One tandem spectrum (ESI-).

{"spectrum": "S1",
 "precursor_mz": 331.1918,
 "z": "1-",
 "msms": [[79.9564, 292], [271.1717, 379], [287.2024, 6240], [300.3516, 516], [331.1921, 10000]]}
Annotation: [M-H]- of C20H28O4; a weak lead is Carnosic acid, CC(C)c1cc2c(c(O)c1O)C1(C(=O)O)CCCC(C)(C)C1CC2 or something close to it. It comes off at 2.9 min.
Assigned peaks: 271.1717: C18H23O2- (loss of C2H4O2) | 287.2024: C19H27O2- (loss of CO2) | 331.1921: C20H27O4- (precursor)
Chance of each structure for C20H28O4 [M-H]-: Carnosic acid, CC(C)c1cc2c(c(O)c1O)C1(C(=O)O)CCCC(C)(C)C1CC2, p=45% | other, p=55%

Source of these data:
Species: Homo sapiens
Acquired on: Thermo Q Exactive HF hybrid Orbitrap
Run details: time: infancy; clinical group: peanut allergic; material: feces; allergic infant: Allergic infant; chromatography: HILIC; SeQuant ZIC-pHILIC (150 x 2.1 mm,5um)
Data set: Stool global metabolite levels in peanut allergy (Part 2)
